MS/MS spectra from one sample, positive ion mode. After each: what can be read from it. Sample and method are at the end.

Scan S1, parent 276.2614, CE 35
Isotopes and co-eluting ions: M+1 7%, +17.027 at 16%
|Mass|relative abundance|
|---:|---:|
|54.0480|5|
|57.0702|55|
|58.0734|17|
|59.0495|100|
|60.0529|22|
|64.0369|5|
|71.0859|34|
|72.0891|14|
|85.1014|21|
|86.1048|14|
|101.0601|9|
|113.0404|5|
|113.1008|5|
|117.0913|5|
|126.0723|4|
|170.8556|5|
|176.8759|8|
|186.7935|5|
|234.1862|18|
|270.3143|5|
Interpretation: Likely formula C16H34O3 ([M+H]+, ion C16H35O3+). What was isolated is the M+1 isotope of that ion. It comes off at 1038 s.

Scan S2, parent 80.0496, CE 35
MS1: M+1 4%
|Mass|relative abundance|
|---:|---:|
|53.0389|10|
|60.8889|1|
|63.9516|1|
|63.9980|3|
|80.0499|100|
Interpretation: Ion formula probably C5H6N+. It comes off at 1043 s.
Peaks: 53.0389 C4H5+ (loss of HCN); 80.0499 precursor

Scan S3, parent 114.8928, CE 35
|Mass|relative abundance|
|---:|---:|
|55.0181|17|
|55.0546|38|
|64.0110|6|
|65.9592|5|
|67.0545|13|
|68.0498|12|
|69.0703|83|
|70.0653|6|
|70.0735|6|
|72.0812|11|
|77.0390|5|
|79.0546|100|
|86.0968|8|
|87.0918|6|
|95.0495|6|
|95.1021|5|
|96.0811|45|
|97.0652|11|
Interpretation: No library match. No confident formula. The spectrum may be mixed. It comes off at 1040 s.

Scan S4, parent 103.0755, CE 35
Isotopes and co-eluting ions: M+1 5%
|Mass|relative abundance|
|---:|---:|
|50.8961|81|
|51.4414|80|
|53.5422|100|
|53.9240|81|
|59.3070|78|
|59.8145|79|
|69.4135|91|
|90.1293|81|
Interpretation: Ion formula C5H11O2+; adduct and structure open. A better scan would help confirm this. Some main peaks are unassigned, so the spectrum may be mixed. It comes off at 1042 s.

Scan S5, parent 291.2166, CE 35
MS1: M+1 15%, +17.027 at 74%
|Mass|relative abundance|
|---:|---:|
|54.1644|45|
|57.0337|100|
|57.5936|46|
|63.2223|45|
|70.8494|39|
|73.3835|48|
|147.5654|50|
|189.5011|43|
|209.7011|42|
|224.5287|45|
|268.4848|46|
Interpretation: Ion formula probably C15H31O5+. A better scan would help confirm this. Some main peaks are unassigned, so the spectrum may be mixed. It comes off at 1041 s.

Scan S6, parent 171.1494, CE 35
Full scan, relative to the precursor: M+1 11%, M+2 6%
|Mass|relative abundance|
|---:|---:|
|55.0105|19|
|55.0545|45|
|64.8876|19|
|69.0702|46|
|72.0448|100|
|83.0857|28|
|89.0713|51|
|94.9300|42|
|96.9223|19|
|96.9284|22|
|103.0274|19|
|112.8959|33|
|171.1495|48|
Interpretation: Tentatively 3-Cyclohexyl-1,1-dimethylurea, CN(C)C(=O)NC1CCCCC1 (C9H18N2O, [M+H]+). It comes off at 1035 s.
Candidates for C9H18N2O [M+H]+, with the chance of each: 3-Cyclohexyl-1,1-dimethylurea, CN(C)C(=O)NC1CCCCC1 0.58; N,N,4,4,6-pentamethyl-5,6-dihydro-1,3-oxazin-2-amine, CC1CC(C)(C)N=C(N(C)C)O1 0.05; other 0.37
Peaks: 55.0545 C4H7+ (loss of C5H12N2O); 69.0702 C5H9+ (loss of C4H10N2O); 72.0448 C3H6NO+ (loss of C6H13N); 83.0857 C6H11+ (loss of C3H8N2O); 89.0713 C3H9N2O+ (loss of C6H10); 171.1495 precursor

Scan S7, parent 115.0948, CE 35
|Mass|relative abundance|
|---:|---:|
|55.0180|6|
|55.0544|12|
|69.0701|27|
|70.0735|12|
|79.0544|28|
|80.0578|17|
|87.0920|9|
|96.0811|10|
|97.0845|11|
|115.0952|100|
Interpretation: Tentatively Caprolactam, OC1=NCCCCC1 (C6H11NO, [M+H]+). What was isolated is the M+1 isotope of that ion. The spectrum may be mixed. It comes off at 1042 s.

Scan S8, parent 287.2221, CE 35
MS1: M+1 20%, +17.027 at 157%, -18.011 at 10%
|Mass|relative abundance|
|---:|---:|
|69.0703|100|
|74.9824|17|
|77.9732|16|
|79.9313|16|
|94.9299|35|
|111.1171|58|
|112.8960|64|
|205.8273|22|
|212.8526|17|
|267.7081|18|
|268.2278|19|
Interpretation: [M+H]+ of C16H30O4, probably 2,2,4-Trimethyl-1,3-pentadienol diisobutyrate, CC(C)C(=O)OCC(C)(C)C(OC(=O)C(C)C)C(C)C. Some main peaks are unassigned, so the spectrum may be mixed. It comes off at 1035 s.

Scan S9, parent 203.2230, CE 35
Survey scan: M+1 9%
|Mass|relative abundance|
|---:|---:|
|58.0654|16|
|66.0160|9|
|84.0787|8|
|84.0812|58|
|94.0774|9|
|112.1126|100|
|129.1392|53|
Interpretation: Likely formula C10H26N4 ([M+H]+, ion C10H27N4+). It comes off at 1040 s.
Candidates for C10H26N4 [M+H]+, with the chance of each: Spermine, NCCCNCCCCNCCCN 0.30; other 0.70
Peaks: 58.0654 C3H8N+ (loss of C7H19N3); 84.0812 C5H10N+ (loss of C5H17N3); 129.1392 C7H17N2+ (loss of C3H10N2)

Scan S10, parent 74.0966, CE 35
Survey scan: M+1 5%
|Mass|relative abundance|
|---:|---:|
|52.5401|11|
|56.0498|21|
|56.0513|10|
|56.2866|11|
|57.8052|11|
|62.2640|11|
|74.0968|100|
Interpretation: Ion formula C4H12N+; adduct and structure open. A better scan would help confirm this. It comes off at 1040 s.

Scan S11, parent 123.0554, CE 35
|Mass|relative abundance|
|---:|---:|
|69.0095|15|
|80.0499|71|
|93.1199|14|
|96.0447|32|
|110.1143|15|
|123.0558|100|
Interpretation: [M+H]+ of C6H6N2O; a weak lead is Isonicotinamide, NC(=O)c1ccncc1 or something close to it. It comes off at 1041 s.
Candidates for C6H6N2O [M+H]+, with the chance of each: Nicotinamide, NC(=O)c1cccnc1 0.30; Isonicotinamide, NC(=O)c1ccncc1 0.30; other 0.40
Peaks: 69.0095 C2HN2O+ (loss of C4H6); 80.0499 C5H6N+ (loss of HNCO); 96.0447 C5H6NO+ (loss of HCN); 123.0558 precursor

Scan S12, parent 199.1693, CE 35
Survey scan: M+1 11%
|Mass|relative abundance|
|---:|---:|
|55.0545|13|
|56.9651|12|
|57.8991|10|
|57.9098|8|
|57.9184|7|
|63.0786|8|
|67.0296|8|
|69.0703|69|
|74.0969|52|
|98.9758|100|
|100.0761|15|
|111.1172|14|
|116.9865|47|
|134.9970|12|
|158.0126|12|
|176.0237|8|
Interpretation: Ion formula probably C12H23O2+. Some main peaks are unassigned, so the spectrum may be mixed. It comes off at 1042 s.

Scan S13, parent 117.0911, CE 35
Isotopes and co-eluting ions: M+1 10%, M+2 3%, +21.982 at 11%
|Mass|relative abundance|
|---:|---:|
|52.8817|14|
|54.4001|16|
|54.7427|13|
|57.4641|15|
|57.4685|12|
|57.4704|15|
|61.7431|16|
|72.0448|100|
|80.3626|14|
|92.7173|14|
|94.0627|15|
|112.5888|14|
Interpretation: Ion formula C6H13O2+; adduct and structure open. A better scan would help confirm this. Some main peaks are unassigned, so the spectrum may be mixed. It comes off at 1039 s.

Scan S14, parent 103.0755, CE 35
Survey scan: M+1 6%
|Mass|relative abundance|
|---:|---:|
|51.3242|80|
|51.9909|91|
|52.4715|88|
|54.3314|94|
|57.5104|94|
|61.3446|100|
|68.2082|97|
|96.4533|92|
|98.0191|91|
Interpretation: Ion formula C5H11O2+; adduct and structure open. A better scan would help confirm this. Some main peaks are unassigned, so the spectrum may be mixed. It comes off at 1037 s.

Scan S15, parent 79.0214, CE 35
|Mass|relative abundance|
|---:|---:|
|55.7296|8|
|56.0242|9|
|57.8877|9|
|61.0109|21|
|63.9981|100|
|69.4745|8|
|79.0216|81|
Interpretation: [M+H]+ of C2H6OS, probably Dimethyl sulfoxide, C[S+](C)[O-]. It comes off at 1040 s.
Candidates for C2H6OS [M+H]+, with the chance of each: Dimethyl sulfoxide, C[S+](C)[O-] 0.89; 2-Mercaptoethanol, OCCS 0.04; other 0.07
Peaks: 61.0109 C2H5S+ (loss of H2O); 79.0216 precursor

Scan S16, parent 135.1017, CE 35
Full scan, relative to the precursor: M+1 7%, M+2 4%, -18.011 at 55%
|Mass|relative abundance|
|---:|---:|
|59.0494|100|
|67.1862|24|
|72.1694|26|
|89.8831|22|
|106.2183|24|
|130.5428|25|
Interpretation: Ion formula C6H15O3+; adduct and structure open. A better scan would help confirm this. Some main peaks are unassigned, so the spectrum may be mixed. It comes off at 1044 s.

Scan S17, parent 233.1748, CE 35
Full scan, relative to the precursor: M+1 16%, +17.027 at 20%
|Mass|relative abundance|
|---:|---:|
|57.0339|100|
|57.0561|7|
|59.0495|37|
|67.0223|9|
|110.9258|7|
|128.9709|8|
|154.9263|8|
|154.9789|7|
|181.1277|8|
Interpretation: Ion formula probably C12H25O4+. It comes off at 1043 s.
Candidates for C12H24O4 [M+H]+, with the chance of each: CC=COC(C)COCC(C)OCC(C)O (in silico) 0.05; CC=COCC(C)OCC(C)OCC(C)O 0.05; other 0.90
Peaks: 57.0339 C3H5O+ (loss of C9H20O3); 59.0495 C3H7O+ (loss of C9H18O3)

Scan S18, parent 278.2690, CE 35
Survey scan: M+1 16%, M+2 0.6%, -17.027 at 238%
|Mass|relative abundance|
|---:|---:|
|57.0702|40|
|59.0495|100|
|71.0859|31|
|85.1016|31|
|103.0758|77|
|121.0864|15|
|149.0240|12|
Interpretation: [M+NH4]+ of C15H32O3; a weak lead is 1-[2-(2-methoxyethoxy)ethoxy]decane, CCCCCCCCCCOCCOCCOC or something close to it. It comes off at 1041 s.
Candidates for C15H32O3 [M+NH4]+, with the chance of each: 1-[2-(2-methoxyethoxy)ethoxy]decane, CCCCCCCCCCOCCOCCOC 0.52; 2-(1-decoxypropan-2-yloxy)ethanol, CCCCCCCCCCOCC(C)OCCO 0.04; other 0.44
Peaks: 57.0702 C4H9+; 59.0495 C3H7O+; 71.0859 C5H11+; 85.1016 C6H13+ (loss of C9H23NO3); 103.0758 C5H11O2+ (loss of C10H25NO); 121.0864 C5H13O3+ (loss of C10H23N)

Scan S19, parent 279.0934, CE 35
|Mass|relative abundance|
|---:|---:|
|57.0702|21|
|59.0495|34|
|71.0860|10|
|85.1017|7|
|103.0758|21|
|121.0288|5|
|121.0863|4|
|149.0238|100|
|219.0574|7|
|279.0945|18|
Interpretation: Ion formula probably C18H16OP+. Some main peaks are unassigned, so the spectrum may be mixed. The spectrum may be mixed. It comes off at 1042 s.

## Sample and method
Species: Vibrio cholerae
Mass spectrometer: Thermo Fusion Orbitrap
Method: hilic pos
Material: bacterial cells
Strain: N16961 background
Sample: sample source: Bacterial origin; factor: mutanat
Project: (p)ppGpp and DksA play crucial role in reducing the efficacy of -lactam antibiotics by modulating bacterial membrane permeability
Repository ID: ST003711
